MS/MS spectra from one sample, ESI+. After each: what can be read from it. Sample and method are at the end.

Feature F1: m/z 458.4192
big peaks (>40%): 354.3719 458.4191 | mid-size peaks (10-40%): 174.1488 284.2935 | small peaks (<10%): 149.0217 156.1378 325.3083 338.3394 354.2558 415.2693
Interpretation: Ion formula probably C27H56NO4+. RT 306 s.
Annotated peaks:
- 458.4191 C27H56NO4+ (precursor)
- 354.3719 C23H48NO+
- 325.3083 C21H41O2+
- 284.2935 C18H38NO+
- 174.1488 C9H20NO2+
- 156.1378 C9H18NO+

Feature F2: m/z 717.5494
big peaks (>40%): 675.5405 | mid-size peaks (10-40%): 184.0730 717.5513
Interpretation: Likely formula C39H77N2O7P ([M+H]+, ion C39H78N2O7P+). RT 308 s.
Annotated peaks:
- 717.5513 C39H78N2O7P+ (precursor)
- 675.5405 C37H76N2O6P+ loss of C2H2O
- 184.0730 C5H15NO4P+

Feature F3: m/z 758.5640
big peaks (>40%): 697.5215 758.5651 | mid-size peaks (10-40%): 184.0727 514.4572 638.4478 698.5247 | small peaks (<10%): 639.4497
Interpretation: Ion formula probably C42H81NO8P+. This scan alone may not settle the call. RT 312 s.

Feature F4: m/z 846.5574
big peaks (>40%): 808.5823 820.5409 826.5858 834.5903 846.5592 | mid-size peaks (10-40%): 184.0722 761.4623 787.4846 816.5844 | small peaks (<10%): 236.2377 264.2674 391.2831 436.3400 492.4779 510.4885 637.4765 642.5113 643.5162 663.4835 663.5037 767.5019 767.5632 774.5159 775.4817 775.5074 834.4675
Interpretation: Ion formula probably C46H82NNaO9P+. This scan alone may not settle the call. Much of the strong signal is not assigned to this ion. RT 314 s.

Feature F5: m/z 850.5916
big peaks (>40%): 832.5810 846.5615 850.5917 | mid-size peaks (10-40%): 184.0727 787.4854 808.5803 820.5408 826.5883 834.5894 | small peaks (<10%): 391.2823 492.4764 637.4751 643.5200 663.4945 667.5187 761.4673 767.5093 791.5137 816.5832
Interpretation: Ion formula probably C48H85NO9P+. This scan alone may not settle the call. RT 314 s.

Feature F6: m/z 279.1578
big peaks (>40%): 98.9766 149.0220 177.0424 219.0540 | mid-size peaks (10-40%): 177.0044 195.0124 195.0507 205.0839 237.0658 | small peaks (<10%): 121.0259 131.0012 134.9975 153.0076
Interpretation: The ion is C16H23O4+. Possibly formed in the source. Much of the strong signal is not assigned to this ion. RT 312 s.

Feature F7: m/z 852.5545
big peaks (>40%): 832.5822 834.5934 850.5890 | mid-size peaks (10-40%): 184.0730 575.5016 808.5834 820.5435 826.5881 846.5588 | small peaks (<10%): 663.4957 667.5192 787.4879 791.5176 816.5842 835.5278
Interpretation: Ion formula probably C43H83NO13P+. Much of the strong signal is not assigned to this ion. RT 314 s.

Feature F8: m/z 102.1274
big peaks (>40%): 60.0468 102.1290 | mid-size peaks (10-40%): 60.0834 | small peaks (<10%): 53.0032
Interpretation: Ion formula probably C6H16N+. Much of the strong signal is not assigned to this ion. RT 305 s.

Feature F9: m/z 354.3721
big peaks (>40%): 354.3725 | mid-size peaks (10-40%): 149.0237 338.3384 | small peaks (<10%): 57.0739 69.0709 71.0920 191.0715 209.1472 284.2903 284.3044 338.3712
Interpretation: Ion formula probably C23H48NO+. This scan alone may not settle the call. RT 305 s.

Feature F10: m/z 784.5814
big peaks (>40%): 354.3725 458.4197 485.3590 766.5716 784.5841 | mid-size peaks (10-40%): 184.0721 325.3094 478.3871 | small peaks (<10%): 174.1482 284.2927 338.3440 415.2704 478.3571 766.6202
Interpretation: Likely formula C44H82NO8P ([M+H]+, ion C44H83NO8P+). RT 306 s.
Annotated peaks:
- 784.5841 C44H83NO8P+ (precursor)
- 766.5716 C44H81NO7P+ loss of H2O
- 485.3590 C24H54O7P+
- 478.3871 C29H52NO4+
- 458.4197 C27H56NO4+
- 354.3725 C23H48NO+
- 325.3094 C21H41O2+
- 184.0721 C9H12O4+•
- 174.1482 C9H20NO2+

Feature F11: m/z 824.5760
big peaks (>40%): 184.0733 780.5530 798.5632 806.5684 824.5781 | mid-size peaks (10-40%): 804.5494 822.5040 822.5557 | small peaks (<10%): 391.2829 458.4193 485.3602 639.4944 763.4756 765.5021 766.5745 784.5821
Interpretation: Likely formula C46H82NO9P ([M+H]+, ion C46H83NO9P+). Class: Glycerophospholipids. RT 306 s.
Annotated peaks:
- 824.5781 C46H83NO9P+ (precursor)
- 806.5684 C46H81NO8P+ loss of H2O
- 798.5632 C44H81NO9P+ loss of C2H2
- 780.5530 C44H79NO8P+ loss of C2H4O
- 766.5745 C44H81NO7P+ loss of C2H2O2
- 458.4193 C27H56NO4+
- 184.0733 C5H15NO4P+

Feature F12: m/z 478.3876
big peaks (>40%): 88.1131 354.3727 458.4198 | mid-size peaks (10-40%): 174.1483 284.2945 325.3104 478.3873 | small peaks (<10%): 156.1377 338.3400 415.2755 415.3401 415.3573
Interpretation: The ion is C29H52NO4+. This scan alone may not settle the call. RT 306 s.

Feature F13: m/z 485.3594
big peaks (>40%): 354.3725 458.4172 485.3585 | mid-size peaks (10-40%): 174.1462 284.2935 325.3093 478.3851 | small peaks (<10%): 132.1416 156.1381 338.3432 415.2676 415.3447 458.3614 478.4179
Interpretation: Ion formula probably C29H50NaO4+. Another ion of the same compound would help confirm this. Much of the strong signal is not assigned to this ion. RT 306 s.

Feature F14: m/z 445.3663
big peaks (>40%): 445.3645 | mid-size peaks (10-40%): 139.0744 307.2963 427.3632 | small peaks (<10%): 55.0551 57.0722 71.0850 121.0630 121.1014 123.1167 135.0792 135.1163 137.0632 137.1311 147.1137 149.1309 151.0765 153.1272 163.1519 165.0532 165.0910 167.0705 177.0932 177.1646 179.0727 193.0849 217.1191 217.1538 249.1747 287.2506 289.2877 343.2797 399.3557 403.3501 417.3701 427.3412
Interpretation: Ion formula probably C29H49O3+. This scan alone may not settle the call. RT 307 s.
Annotated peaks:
- 445.3645 C29H49O3+ (precursor)
- 417.3701 C28H49O2+ loss of CO
- 289.2877 C21H37+
- 193.0849 C11H13O3+
- 177.1646 C13H21+
- 167.0705 C9H11O3+
- 165.0910 C10H13O2+
- 153.1272 C10H17O+
- 139.0744 C8H11O2+
- 135.1163 C10H15+
- 123.1167 C9H15+
- 121.1014 C9H13+
- 71.0850 C5H11+
- 55.0551 C4H7+
Structure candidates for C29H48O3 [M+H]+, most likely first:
- CC(=O)OC1CC2CCC3C4CCC(C(C)CCCC(C)C)C4(C)CCC3C2(C)C2OC12, p=0.06
- Cc1c(C)c2c(c(C)c1O)C(=O)CC(C)(CCCC(C)CCCC(C)CCCC(C)C)O2, p=0.05
- not listed, p=0.89

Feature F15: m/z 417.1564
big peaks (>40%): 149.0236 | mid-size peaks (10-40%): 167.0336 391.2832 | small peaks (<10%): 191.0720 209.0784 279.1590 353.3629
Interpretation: Ion formula probably C19H31O6P2+. This scan alone may not settle the call. RT 313 s.
Annotated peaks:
- 149.0236 C8H5O3+
Structure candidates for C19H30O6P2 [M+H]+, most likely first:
- CC(C)(C)c1ccc(OP2OCC3(COP(O)OC3)CO2)c(C(C)(C)C)c1, p=0.25
- not listed, p=0.75

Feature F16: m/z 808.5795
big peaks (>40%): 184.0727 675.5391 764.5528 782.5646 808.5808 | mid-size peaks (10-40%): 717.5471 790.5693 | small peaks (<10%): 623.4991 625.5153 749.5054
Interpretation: Tentatively the lipid PC 38:5 (C46H82NO8P, [M+H]+). This scan alone may not settle the call. RT 309 s.
Annotated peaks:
- 808.5808 C46H83NO8P+ (precursor)
- 782.5646 C44H81NO8P+ loss of C2H2
- 717.5471 C43H76NO5P+•
- 184.0727 C5H15NO4P+

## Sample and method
Sample origin: Homo sapiens
Study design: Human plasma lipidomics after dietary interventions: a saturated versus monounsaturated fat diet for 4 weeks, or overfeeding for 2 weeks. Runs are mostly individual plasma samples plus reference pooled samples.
Run details: material: plasma
Title: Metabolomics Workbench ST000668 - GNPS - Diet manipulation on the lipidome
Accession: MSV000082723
